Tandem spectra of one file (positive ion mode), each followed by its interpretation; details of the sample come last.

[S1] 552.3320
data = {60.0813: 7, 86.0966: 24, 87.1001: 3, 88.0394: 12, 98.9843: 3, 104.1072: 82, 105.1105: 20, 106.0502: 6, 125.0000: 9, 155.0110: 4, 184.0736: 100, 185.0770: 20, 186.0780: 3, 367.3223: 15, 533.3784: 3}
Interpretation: Tentatively the lipid LPC 18:2;O2 (C26H50NO9P, [M+H]+). Confidence 0.88. RT = 417 s.
Annotated peaks: 60.0813 C3H10N+ | 86.0966 C5H12N+ | 88.0394 C3H6NO2+ | 104.1072 C5H14NO+ | 106.0502 C3H8NO3+ | 125.0000 C2H6O4P+ | 155.0110 C3H8O5P+ | 184.0736 C5H15NO4P+ | 367.3223 C23H43O3+ loss of C3H8NO6P

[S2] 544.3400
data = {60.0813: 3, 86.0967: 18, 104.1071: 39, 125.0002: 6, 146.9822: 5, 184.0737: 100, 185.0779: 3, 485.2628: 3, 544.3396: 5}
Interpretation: Tentatively the lipid LPC 20:4 (C28H50NO7P, [M+H]+). Confidence 0.61. RT = 418 s.
Annotated peaks: 86.0967 C5H12N+ | 104.1071 C5H14NO+ | 125.0002 C2H6O4P+ | 184.0737 C5H15NO4P+ | 544.3396 precursor

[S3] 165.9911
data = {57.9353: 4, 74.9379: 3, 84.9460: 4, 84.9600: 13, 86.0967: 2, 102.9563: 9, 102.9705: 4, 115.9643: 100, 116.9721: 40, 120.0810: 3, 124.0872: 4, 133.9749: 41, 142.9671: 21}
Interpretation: Reads as inorganic or metal-containing ion. Confidence 0.80. RT = 419 s

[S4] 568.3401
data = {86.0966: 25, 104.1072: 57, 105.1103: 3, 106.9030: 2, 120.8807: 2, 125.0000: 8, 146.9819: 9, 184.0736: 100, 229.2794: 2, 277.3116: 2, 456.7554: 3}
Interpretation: Tentatively the lipid LPC 22:6 (C30H50NO7P, [M+H]+). Confidence 0.55. RT = 421 s.
Annotated peaks: 86.0966 C5H12N+ | 104.1072 C5H14NO+ | 125.0000 C2H6O4P+ | 184.0736 C5H15NO4P+

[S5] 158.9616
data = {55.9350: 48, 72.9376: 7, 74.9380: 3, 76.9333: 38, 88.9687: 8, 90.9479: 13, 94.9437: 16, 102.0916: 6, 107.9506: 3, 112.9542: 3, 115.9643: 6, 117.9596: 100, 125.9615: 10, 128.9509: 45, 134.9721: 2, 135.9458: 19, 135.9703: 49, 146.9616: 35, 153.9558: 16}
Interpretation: Reads as inorganic or metal-containing ion. Confidence 0.80. RT = 423 s

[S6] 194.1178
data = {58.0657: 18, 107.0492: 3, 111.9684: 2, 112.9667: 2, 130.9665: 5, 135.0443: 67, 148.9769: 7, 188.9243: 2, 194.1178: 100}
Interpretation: [M]+ of C11H16NO2; best candidate, uncertain: (4-carboxyphenyl)methyl-trimethylazanium, C[N+](C)(C)Cc1ccc(C(=O)O)cc1. Confidence 0.57. RT = 424 s.
Possible structures for C11H16NO2 [M]+ (probability): (4-carboxyphenyl)methyl-trimethylazanium, C[N+](C)(C)Cc1ccc(C(=O)O)cc1, p=0.57 | (3-carboxyphenyl)methyl-trimethylazanium, C[N+](C)(C)Cc1cccc(C(=O)O)c1, p=0.06 | something else, p=0.37
Annotated peaks: 58.0657 C3H8N+ loss of C8H8O2 | 107.0492 C7H7O+ loss of C4H9NO | 135.0443 C8H7O2+ loss of C3H9N | 194.1178 precursor

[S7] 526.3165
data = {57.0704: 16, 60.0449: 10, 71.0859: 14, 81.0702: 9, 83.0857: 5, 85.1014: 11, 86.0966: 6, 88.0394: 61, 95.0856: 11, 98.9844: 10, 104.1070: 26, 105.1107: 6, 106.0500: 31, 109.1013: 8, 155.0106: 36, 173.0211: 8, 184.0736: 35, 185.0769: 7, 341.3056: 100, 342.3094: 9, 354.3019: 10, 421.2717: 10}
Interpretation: Tentatively the lipid LPS 18:0 (C24H48NO9P, [M+H]+). Confidence 0.92. RT = 428 s.
Annotated peaks: 57.0704 C4H9+ | 60.0449 C2H6NO+ | 71.0859 C5H11+ | 81.0702 C6H9+ | 83.0857 C6H11+ | 85.1014 C6H13+ | 86.0966 C5H12N+ | 88.0394 C3H6NO2+ | 95.0856 C7H11+ | 98.9844 H4O4P+ | 104.1070 C5H14NO+ | 106.0500 C3H8NO3+ | 109.1013 C8H13+ | 155.0106 C3H8O5P+ | 173.0211 C3H10O6P+ | 184.0736 C5H15NO4P+ | 341.3056 C21H41O3+ loss of C3H8NO6P | 354.3019 C21H40NO3+ loss of C3H9O6P | 421.2717 C21H42O6P+ loss of C3H7NO3

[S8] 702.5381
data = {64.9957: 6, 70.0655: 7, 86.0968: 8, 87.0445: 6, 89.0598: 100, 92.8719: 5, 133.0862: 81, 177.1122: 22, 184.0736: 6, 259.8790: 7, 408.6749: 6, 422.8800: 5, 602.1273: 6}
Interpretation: Likely formula C35H72O12 ([M+NH4]+, ion C35H76NO12+). Likely class: Organooxygen compounds. Confidence 0.83. RT = 429 s.
Possible structures for C35H72O12 [M+NH4]+ (probability): CCCCCCCCCCCCCOCCOCCOCCOCCOCCOCCOCCOCCOCCOCCOCCO, p=0.46 | CC(C)CCCCCCCCCCOCCOCCOCCOCCOCCOCCOCCOCCOCCOCCOCCO, p=0.04 | something else, p=0.50
Annotated peaks: 87.0445 C4H7O2+ | 89.0598 C4H9O2+ | 133.0862 C6H13O3+ | 177.1122 C8H17O4+

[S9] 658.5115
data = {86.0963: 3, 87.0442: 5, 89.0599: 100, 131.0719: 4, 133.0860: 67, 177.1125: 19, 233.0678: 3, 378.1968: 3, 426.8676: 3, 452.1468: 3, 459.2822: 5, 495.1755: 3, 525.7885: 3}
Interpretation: Likely formula C33H68O11 ([M+NH4]+, ion C33H72NO11+). Likely class: Organooxygen compounds. Confidence 0.78. RT = 431 s.
Possible structures for C33H68O11 [M+NH4]+ (probability): C13-Alcohol-10-ethoxylate, CCCCCCCCCCCCCOCCOCCOCCOCCOCCOCCOCCOCCOCCOCCO, p=0.23 | CCCCCCCCCCCC(C)OCCOCCOCCOCCOCCOCCOCCOCCOCCOCCO, p=0.20 | CC(C)CCCCCCCCCCOCCOCCOCCOCCOCCOCCOCCOCCOCCOCCO, p=0.05 | something else, p=0.52
Annotated peaks: 87.0442 C4H7O2+ | 89.0599 C4H9O2+ | 133.0860 C6H13O3+ | 177.1125 C8H17O4+ | 459.2822 C20H43O11+ loss of C13H29N

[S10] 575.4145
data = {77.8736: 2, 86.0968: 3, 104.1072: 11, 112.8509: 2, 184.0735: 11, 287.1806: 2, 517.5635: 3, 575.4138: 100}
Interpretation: Small ions: 104.1072 C5H14NO+, 86.0968 C5H12N+. Commonly read as 104.1072 (choline), though other structures fit. RT = 434 s

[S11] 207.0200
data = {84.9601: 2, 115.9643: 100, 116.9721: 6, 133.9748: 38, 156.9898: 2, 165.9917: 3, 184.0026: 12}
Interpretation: Reads as inorganic or metal-containing ion. This scan alone may not settle the call. Confidence 0.78. RT = 434 s

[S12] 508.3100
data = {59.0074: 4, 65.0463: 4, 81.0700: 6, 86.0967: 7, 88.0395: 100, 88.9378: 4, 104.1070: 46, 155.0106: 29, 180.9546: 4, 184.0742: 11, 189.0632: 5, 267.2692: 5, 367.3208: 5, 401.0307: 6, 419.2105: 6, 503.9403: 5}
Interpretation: Small ions: 104.1070 C5H14NO+, 88.0395 C3H6NO2+, 86.0967 C5H12N+, 81.0700 C6H9+. Commonly read as 104.1070 (choline), though other structures fit. RT = 435 s

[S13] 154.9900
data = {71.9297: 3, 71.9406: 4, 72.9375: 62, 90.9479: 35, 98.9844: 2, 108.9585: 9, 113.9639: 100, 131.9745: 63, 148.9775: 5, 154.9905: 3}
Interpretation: Reads as inorganic or metal-containing ion. Confidence 0.80. RT = 436 s

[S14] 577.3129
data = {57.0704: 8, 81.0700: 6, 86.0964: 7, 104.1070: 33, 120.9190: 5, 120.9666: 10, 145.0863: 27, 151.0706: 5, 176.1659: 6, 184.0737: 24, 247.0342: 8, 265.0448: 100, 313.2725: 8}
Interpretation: Best ion formula, uncertain: C26H51NaO10P+. RT = 436 s.
Annotated peaks: 57.0704 C4H9+ | 81.0700 C6H9+ | 145.0863 C7H13O3+ | 184.0737 C9H12O4+• | 247.0342 C7H13NaO6P+ | 265.0448 C7H15NaO7P+

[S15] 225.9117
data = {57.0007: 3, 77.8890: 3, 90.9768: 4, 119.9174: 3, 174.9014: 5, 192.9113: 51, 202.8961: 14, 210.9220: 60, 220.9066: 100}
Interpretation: Reads as inorganic or metal-containing ion. Confidence 0.80. RT = 439 s

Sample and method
Sample origin: Mus musculus
Mass spectrometer: Q Exactive
This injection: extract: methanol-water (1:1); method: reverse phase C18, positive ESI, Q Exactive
Title: ABX 3D Mouse Plates 1-16
Tags: 3DMouse
